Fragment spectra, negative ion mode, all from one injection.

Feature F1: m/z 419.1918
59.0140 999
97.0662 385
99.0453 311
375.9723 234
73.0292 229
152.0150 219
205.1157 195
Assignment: Assigned ions: 97.0662 C6H9O-, 59.0140 C2H3O2-. Best ion formula, uncertain: C19H31O10-. The spectrum may be mixed. Elutes at 7.8 min. Collision energy 30.

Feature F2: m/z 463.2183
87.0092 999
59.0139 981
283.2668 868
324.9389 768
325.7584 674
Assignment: Best ion formula, uncertain: C21H35O11-. This ion alone may not settle the call. The spectrum may be mixed. Elutes at 7.8 min. Collision energy 30.

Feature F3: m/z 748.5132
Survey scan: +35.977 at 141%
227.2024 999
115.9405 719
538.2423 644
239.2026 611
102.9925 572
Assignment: Fragments: 239.2026 C15H27O2-, 227.2024 C14H27O2-. Ion C39H75NO10P-, likely [M+HCOO]- of C38H74NO8P; structure open. Elutes at 7.9 min. Collision energy 30.

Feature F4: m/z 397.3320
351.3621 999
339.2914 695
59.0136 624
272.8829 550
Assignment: Assigned ions: 339.2914 C21H39O3-, 59.0136 C2H3O2-. Ion formula C24H45O4-; adduct and structure open. The spectrum may be mixed. Elutes at 8.1 min. Collision energy 30.

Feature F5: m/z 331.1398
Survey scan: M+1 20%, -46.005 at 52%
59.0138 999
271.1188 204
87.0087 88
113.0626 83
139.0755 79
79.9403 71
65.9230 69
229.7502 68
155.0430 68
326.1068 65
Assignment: Precursor loses C2H4O2 to 271.1188. Ion formula C15H23O8-; adduct and structure open. A better scan would help confirm this. Elutes at 8.1 min. Collision energy 30.

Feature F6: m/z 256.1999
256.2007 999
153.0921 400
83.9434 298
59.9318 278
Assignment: Best ion formula, uncertain: C15H27O3-. What was isolated is the M+1 isotope of that ion. The spectrum may be mixed. Elutes at 8.2 min. Collision energy 30.

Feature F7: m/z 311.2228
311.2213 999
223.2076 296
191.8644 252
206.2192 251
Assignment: Best ion formula, uncertain: C18H31O4-. A better scan would help confirm this. The spectrum may be mixed. Elutes at 8.2 min. Collision energy 30.

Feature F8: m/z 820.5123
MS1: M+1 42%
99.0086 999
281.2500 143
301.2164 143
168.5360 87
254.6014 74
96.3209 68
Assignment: Probably PE 38:7, C43H72NO8P, as [M+CH3COO]-. This ion alone may not settle the call. Elutes at 8.3 min. Collision energy 30.

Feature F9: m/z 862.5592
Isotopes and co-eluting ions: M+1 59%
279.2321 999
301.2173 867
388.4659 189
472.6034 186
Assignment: Main product ions: 301.2173 C20H29O2-, 279.2321 C18H31O2-. Best ion formula, uncertain: C48H81NO10P-. Likely class: Glycerophospholipids. Elutes at 8.5 min. Collision energy 30.

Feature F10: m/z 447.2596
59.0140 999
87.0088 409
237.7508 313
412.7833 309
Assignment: Best ion formula, uncertain: C22H39O9-. This ion alone may not settle the call. The spectrum may be mixed. Elutes at 8.9 min. Collision energy 30.

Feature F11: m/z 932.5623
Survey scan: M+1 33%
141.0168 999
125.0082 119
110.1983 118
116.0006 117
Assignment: Best ion formula, uncertain: C49H84NNaO12P-. This ion alone may not settle the call. Elutes at 9.0 min. Collision energy 30.

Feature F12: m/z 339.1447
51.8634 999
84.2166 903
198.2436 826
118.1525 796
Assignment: Best ion formula, uncertain: C17H23O7-. This ion alone may not settle the call. The spectrum may be mixed. Elutes at 9.2 min. Collision energy 30.

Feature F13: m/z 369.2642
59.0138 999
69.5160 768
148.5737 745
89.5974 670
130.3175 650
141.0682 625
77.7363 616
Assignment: Ion formula C21H37O5-; adduct and structure open. A better scan would help confirm this. The spectrum may be mixed. Elutes at 9.5 min. Collision energy 30.

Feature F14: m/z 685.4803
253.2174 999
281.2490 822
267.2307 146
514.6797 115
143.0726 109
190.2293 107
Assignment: Fragment formulas: 281.2490 C18H33O2-, 253.2174 C16H29O2-. Ion C38H70O8P-, likely [M-H]- of C38H71O8P; structure open. Elutes at 9.7 min. Collision energy 30.
Structure candidates for C38H71O8P [M-H]-, most likely first: CCCCC=CCCCCCCCCCC(=O)OC(COC(=O)CCCCCCCCCC=CCCCCCC)COP(=O)(O)OC 0.22; CCCCCCC=CCCCCCCCC(=O)OCC(COP(=O)(O)OC)OC(=O)CCCCCCCC=CCCCCCCCC 0.11; CCCCCCC=CCCCCCCCC(=O)OCC(COP(=O)(O)OCC)OC(=O)CCCCCCCC=CCCCCCCC 0.04; not listed 0.63

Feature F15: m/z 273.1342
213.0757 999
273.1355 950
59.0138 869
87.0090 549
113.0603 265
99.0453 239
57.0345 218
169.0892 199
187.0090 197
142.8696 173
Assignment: Fragment formulas: 113.0603 C6H9O2-, 99.0453 C5H7O2-, 87.0090 C3H3O3-, 59.0138 C2H3O2-, 57.0345 C3H5O-. Ion formula C13H21O6-; adduct and structure open. The spectrum may be mixed. Elutes at 9.8 min. Collision energy 30.

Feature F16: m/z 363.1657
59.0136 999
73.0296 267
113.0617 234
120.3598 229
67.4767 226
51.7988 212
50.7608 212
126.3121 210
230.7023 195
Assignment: Fragments: 113.0617 C6H9O2-, 73.0296 C3H5O2-, 59.0136 C2H3O2-. Ion formula C16H27O9-; adduct and structure open. The spectrum may be mixed. Elutes at 9.9 min. Collision energy 30.

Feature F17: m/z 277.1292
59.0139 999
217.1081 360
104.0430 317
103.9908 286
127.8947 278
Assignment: Precursor loses C2H4O2 to 217.1081. Fragments: 217.1081 C10H17O5-, 59.0139 C2H3O2-. Best ion formula, uncertain: C12H21O7-. The spectrum may be mixed. Elutes at 10.0 min. Collision energy 30.

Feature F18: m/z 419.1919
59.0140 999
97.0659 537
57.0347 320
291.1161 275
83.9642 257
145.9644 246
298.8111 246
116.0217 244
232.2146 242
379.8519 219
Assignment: Main product ions: 97.0659 C6H9O-, 59.0140 C2H3O2-. Best ion formula, uncertain: C19H31O10-. The spectrum may be mixed. Elutes at 10.3 min. Collision energy 30.

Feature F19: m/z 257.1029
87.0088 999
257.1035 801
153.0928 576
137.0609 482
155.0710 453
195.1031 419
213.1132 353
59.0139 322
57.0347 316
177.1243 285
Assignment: Precursor loses CO2 to 213.1132. Ion C12H17O6-, likely [M-H]- of C12H18O6; structure open. The spectrum may be mixed. Elutes at 10.5 min. Collision energy 30.
Structure candidates for C12H18O6 [M-H]-, most likely first: CC12CCC3(CCC(=O)O)C(C)(OOC3(C)O1)O2 0.12; not listed 0.88

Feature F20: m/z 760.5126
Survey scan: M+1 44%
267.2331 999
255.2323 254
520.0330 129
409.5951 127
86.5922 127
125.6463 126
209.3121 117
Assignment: Peaks explained: 267.2331 C17H31O2-, 255.2323 C16H31O2-. Ion formula C40H75NO10P-; adduct and structure open. Likely class: Glycerophospholipids. Elutes at 10.6 min. Collision energy 30.

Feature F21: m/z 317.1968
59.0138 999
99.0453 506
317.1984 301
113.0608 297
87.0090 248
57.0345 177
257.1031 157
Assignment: Formula: undetermined. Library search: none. The spectrum may be mixed. Elutes at 10.6 min. Collision energy 30.

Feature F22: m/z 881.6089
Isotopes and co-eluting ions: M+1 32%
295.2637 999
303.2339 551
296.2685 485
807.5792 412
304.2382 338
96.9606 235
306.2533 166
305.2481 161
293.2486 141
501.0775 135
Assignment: Best ion formula, uncertain: C49H87NO10P-. Likely class: Glycerophospholipids. What was isolated is the M+1 isotope of that ion. Elutes at 11.4 min. Collision energy 30.

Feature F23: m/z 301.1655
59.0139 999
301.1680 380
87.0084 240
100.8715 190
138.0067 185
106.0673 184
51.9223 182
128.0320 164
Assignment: Peaks explained: 87.0084 C3H3O3-, 59.0139 C2H3O2-. Best ion formula, uncertain: C15H25O6-. The spectrum may be mixed. Elutes at 11.9 min. Collision energy 30.

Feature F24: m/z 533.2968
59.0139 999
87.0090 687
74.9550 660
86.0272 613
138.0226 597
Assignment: Best ion formula, uncertain: C26H45O11-. A better scan would help confirm this. Much of the strong signal is not assigned to this ion. The spectrum may be mixed. Elutes at 12.8 min. Collision energy 30.

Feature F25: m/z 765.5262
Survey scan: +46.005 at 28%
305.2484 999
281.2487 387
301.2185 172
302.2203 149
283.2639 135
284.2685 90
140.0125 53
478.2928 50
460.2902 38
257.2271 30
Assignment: Lipid PE 38:5 (C43H76NO8P, [M-H]-); chains and positions are not fixed. What was isolated is the M+1 isotope of that ion. Elutes at 12.8 min. Collision energy 30.

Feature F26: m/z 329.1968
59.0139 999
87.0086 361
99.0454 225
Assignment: Assigned ions: 99.0454 C5H7O2-, 87.0086 C3H3O3-, 59.0139 C2H3O2-. Best ion formula, uncertain: C17H29O6-. The spectrum may be mixed. Elutes at 13.2 min. Collision energy 30.

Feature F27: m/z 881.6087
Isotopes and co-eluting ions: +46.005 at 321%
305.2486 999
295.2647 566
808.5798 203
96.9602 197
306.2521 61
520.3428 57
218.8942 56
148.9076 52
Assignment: Best ion formula, uncertain: C49H87NO10P-. Elutes at 13.2 min. Collision energy 30.

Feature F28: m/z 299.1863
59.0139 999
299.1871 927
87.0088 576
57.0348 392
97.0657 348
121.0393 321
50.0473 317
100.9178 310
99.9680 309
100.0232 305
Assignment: Ion formula C16H27O5-; adduct and structure open. A better scan would help confirm this. The spectrum may be mixed. Elutes at 13.2 min. Collision energy 30.

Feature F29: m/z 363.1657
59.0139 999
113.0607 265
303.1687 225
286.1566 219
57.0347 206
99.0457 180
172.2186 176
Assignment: Assigned ions: 113.0607 C6H9O2-, 59.0139 C2H3O2-, 57.0347 C3H5O-. Best ion formula, uncertain: C16H27O9-. The spectrum may be mixed. Elutes at 13.9 min. Collision energy 30.

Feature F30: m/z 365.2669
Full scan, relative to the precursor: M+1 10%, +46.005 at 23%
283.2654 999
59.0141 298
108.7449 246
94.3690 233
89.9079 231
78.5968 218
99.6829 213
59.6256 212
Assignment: Best ion formula, uncertain: C20H38NaO4-. This ion alone may not settle the call. Much of the strong signal is not assigned to this ion. Elutes at 14.2 min. Collision energy 30.

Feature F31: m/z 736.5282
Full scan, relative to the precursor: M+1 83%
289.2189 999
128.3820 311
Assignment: Best ion formula, uncertain: C42H75NO7P-. This ion alone may not settle the call. Elutes at 14.3 min. Collision energy 30.

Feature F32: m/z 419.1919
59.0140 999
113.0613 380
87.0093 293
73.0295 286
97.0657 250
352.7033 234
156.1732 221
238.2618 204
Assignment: Best ion formula, uncertain: C19H31O10-. A better scan would help confirm this. The spectrum may be mixed. Elutes at 14.4 min. Collision energy 30.

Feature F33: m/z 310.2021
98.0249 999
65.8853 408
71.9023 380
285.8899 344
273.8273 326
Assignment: Ion formula C17H28NO4-; adduct and structure open. Much of the strong signal is not assigned to this ion. Elutes at 14.8 min. Collision energy 30.

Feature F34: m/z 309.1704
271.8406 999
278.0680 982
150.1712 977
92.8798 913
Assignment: Best ion formula, uncertain: C17H25O5-. This ion alone may not settle the call. Much of the strong signal is not assigned to this ion. The spectrum may be mixed. Elutes at 14.8 min. Collision energy 30.

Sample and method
Source: Caenorhabditis elegans
Mass spectrometer: Thermo Orbitrap ID-X Tribrid
Sample metadata: method: negative mode lipidomics, C18; genotype: osm-8(dr170) ptr-23(dr180) double mutant; material: whole worms (day 1 adults); time: day 1 adult; medium: NGM plates with OP50, 51 mM NaCl; sample source: C.Elegans tissue
Data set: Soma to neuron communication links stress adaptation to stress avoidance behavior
